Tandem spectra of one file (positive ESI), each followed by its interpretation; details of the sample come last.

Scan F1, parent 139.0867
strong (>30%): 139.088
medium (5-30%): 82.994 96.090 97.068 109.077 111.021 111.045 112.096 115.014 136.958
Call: C7H11N2O+; most likely C7H10N2O as [M+H]+. No structure assigned. RT 1.4 min.

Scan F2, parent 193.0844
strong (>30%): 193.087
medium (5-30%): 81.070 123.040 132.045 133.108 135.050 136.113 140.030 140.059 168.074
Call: Fragments with one fitting formula: 81.070 C6H9+. RT 1.4 min.

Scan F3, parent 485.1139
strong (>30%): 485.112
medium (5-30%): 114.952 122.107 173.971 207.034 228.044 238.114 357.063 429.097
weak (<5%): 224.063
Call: Tentative composition C23H21F3N2NaO3S+. Another ion of the same compound would help confirm this. (p = 0.64). RT 1.4 min.
Assigned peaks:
- 485.112 C23H21F3N2NaO3S+ precursor
- 429.097 C21H19F3NNaO2S+•

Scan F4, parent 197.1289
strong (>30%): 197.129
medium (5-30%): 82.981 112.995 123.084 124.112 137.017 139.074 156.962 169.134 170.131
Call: Tentative composition C10H17N2O2+. RT 1.4 min.

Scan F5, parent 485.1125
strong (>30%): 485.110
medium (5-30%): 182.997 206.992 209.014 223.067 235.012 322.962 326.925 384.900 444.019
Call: Tentative composition C23H21F3N2NaO3S+. Another ion of the same compound would help confirm this. (p = 0.74). RT 1.4 min.

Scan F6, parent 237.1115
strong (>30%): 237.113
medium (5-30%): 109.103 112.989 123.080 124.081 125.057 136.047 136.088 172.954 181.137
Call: Tentative composition C13H17O4+. This scan alone may not settle the call. Some main peaks are unassigned, so the spectrum may be mixed. RT 1.4 min.

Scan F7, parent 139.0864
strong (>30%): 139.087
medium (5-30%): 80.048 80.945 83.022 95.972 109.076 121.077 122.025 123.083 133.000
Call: C7H11N2O+; most likely C7H10N2O as [M+H]+. No structure assigned. RT 1.5 min.

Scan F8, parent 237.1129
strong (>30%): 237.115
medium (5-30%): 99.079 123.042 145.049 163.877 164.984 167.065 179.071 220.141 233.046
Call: No annotation. RT 1.5 min.

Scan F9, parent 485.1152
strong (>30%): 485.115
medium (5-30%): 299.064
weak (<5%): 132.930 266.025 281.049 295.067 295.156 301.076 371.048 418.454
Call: Unassigned. RT 1.5 min.

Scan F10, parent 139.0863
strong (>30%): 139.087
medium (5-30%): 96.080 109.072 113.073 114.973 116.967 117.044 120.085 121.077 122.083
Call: Tentative composition C7H11N2O+. This scan alone may not settle the call. RT 1.5 min.

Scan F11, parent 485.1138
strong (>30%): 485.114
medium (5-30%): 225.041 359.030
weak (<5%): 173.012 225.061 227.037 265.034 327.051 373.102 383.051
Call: Tentative composition C23H21F3N2NaO3S+. Another ion of the same compound would help confirm this. (p = 0.80). RT 1.5 min.
Assigned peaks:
- 485.114 C23H21F3N2NaO3S+ precursor
- 383.051 C19H14F2NaO3S+ loss of C4H7FN2
- 225.061 C9H9F3N2Na+

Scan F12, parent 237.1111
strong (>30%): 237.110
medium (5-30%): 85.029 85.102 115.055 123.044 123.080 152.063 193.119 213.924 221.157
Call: Fragments with one fitting formula: 115.055 C9H7+, 85.102 C6H13+, 85.029 C4H5O2+. RT 1.5 min.

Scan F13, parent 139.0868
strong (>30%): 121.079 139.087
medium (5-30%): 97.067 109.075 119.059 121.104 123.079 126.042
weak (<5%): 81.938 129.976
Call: Tentative composition C7H11N2O+. RT 1.6 min.

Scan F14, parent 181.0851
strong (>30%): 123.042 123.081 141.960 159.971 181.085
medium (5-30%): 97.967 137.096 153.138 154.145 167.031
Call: Composition C10H13O3+; not identified further. This scan alone may not settle the call. RT 1.6 min.

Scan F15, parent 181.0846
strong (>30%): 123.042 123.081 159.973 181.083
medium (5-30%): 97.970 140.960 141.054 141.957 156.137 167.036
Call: Not annotated. RT 1.7 min.

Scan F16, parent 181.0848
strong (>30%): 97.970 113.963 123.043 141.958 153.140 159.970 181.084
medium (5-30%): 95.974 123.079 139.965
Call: Unassigned. RT 1.7 min.

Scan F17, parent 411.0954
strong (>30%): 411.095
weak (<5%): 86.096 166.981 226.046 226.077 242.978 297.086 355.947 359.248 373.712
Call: Tentative composition C20H15F3N2NaO3+. Another ion of the same compound would help confirm this. RT 1.7 min.

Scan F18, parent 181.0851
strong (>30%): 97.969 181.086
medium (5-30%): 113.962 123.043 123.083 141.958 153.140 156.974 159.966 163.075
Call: Tentative composition C10H13O3+. This scan alone may not settle the call. Some main peaks are unassigned, so the spectrum may be mixed. RT 1.8 min.

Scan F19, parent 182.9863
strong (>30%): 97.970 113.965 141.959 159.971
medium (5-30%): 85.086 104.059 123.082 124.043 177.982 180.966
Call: Reads as inorganic or metal-containing ion. This scan alone may not settle the call. (p = 0.78). RT 1.8 min.

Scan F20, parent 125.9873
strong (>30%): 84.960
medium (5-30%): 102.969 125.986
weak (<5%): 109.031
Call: Reads as inorganic or metal-containing ion. This scan alone may not settle the call. (p = 0.62). RT 1.8 min.

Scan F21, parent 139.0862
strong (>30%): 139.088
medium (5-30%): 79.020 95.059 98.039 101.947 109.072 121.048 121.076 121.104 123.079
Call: Composition C7H11N2O+; not identified further. This scan alone may not settle the call. RT 1.8 min.

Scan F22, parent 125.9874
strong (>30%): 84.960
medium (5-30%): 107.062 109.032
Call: Likely calcium adduct ion: CaC3H4NO2+. (p = 0.65). RT 1.8 min.

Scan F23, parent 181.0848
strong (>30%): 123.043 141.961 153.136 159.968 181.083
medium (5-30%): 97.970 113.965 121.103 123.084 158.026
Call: Reads as inorganic or metal-containing ion. This scan alone may not settle the call. (p = 0.77). RT 1.8 min.

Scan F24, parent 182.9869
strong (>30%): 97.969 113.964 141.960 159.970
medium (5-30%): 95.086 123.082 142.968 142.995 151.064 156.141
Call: Reads as inorganic or metal-containing ion. This scan alone may not settle the call. (p = 0.77). RT 1.8 min.

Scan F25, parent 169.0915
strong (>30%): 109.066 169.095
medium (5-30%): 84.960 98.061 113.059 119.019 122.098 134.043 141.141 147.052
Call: Not annotated. RT 1.9 min.

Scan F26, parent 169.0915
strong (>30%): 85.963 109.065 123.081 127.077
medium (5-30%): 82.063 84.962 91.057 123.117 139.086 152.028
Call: Fragments with one fitting formula: 123.117 C9H15+. RT 1.9 min.

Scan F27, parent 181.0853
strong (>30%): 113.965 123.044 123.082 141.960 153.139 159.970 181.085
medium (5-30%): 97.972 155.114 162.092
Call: Tentative composition C10H13O3+. This scan alone may not settle the call. Some main peaks are unassigned, so the spectrum may be mixed. RT 1.9 min.

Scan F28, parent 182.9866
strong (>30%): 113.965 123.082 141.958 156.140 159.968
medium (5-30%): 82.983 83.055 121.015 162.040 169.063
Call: Reads as inorganic or metal-containing ion. This scan alone may not settle the call. (p = 0.77). RT 1.9 min.

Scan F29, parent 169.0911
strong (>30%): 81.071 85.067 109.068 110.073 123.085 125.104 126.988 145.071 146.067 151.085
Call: Precursor loses CH2O2 to 123.085. RT 1.9 min.

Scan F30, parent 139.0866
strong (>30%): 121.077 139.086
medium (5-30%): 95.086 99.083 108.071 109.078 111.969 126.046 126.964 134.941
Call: C7H11N2O+; most likely C7H10N2O as [M+H]+. No structure assigned. RT 1.9 min.

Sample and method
Acquired on: maXis
Run type: blank
Method: maXis
Study: UCSF E lenta cultures of 30 isolates
Accession: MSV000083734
